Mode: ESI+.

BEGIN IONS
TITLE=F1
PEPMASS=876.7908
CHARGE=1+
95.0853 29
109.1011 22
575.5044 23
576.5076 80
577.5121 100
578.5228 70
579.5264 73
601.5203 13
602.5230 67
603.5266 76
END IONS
Best ion formula, uncertain: C55H104NO6+. What was isolated is the M+2 isotope of that ion. Observed at 27.6 min.

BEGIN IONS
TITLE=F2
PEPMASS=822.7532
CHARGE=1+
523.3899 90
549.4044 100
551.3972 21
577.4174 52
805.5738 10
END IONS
Composition C51H100NO6+; not identified further. A better scan would help confirm this. Some main peaks are unassigned, so the spectrum may be mixed. Observed at 27.6 min.

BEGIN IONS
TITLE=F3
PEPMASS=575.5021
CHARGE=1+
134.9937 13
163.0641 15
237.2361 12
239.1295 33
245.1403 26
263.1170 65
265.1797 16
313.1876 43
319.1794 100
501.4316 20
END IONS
Composition C37H67O4+; not identified further. A better scan would help confirm this. Some main peaks are unassigned, so the spectrum may be mixed. Observed at 27.6 min.

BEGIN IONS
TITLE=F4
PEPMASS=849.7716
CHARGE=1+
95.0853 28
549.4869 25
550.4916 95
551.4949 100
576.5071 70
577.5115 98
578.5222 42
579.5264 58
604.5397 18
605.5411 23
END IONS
Composition C53H102NO6+; not identified further. What was isolated is the M+1 isotope of that ion. Observed at 27.6 min.

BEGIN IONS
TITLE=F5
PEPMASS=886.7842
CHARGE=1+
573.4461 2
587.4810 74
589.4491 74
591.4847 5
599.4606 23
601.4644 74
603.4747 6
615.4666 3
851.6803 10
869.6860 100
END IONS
Best ion formula, uncertain: C56H104NO6+. Some main peaks are unassigned, so the spectrum may be mixed. Observed at 27.4 min.

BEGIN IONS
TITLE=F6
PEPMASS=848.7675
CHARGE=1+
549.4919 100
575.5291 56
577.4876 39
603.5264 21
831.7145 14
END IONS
Composition C53H102NO6+; not identified further. Observed at 27.6 min.

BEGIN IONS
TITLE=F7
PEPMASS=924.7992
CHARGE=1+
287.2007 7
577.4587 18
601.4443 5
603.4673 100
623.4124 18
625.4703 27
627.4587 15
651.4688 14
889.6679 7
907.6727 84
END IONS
Composition C59H106NO6+; not identified further. A better scan would help confirm this. Observed at 27.6 min.

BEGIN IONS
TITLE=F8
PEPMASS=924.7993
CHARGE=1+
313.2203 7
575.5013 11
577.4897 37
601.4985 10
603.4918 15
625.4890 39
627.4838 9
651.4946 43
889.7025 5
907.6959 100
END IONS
Composition C59H106NO6+; not identified further. A better scan would help confirm this. Some main peaks are unassigned, so the spectrum may be mixed. Observed at 27.4 min.

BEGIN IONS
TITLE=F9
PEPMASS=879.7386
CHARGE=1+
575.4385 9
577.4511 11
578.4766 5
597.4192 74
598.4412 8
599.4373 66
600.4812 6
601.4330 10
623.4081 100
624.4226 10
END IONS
Composition C55H100NaO6+; not identified further. A better scan would help confirm this. Some main peaks are unassigned, so the spectrum may be mixed. Observed at 27.7 min.

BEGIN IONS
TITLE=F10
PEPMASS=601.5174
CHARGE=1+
95.0854 37 C7H11+
97.1011 12 C7H13+
109.1012 26 C8H13+
121.1013 20 C9H13+
123.1170 15 C9H15+
135.1171 19 C10H15+
149.1327 12 C11H17+
263.2375 18 C18H31O+
265.2529 14 C18H33O+
601.5203 100 C39H69O4+ precursor
END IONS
Best ion formula, uncertain: C39H69O4+. Observed at 27.7 min.

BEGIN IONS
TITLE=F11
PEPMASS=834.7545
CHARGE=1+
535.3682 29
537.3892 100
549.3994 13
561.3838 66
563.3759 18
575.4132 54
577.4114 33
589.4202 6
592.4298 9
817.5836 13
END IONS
Composition C52H100NO6+; not identified further. A better scan would help confirm this. Some main peaks are unassigned, so the spectrum may be mixed. Observed at 27.5 min.

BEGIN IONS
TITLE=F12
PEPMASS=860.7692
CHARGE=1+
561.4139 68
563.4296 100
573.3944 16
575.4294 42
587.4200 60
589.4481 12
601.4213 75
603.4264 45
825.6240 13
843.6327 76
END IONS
Best ion formula, uncertain: C54H102NO6+. A better scan would help confirm this. Some main peaks are unassigned, so the spectrum may be mixed. Observed at 27.5 min.

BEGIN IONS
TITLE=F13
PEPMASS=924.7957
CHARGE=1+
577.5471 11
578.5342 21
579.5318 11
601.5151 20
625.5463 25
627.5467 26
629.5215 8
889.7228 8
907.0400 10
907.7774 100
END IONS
Composition C59H106NO6+; not identified further. A better scan would help confirm this. Observed at 27.3 min.

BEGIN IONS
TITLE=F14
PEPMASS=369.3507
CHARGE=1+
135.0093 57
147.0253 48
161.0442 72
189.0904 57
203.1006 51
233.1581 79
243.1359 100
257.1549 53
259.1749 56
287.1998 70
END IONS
Composition C27H45+; not identified further. A better scan would help confirm this. Some main peaks are unassigned, so the spectrum may be mixed. Observed at 27.5 min.

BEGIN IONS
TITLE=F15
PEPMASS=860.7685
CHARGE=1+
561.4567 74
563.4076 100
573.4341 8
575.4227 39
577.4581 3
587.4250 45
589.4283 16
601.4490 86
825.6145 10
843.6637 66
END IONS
Best ion formula, uncertain: C54H102NO6+. Some main peaks are unassigned, so the spectrum may be mixed. Observed at 27.4 min.

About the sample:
Organism or sample type: Homo sapiens
Mass spectrometer: LTQ Velos ETD
Study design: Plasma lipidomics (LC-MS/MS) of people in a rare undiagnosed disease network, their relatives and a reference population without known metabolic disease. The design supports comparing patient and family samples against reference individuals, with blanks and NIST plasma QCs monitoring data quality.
Method: LC-MS/MS lipidomics positive mode
Clinical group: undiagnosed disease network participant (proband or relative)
Material: blood plasma
Study: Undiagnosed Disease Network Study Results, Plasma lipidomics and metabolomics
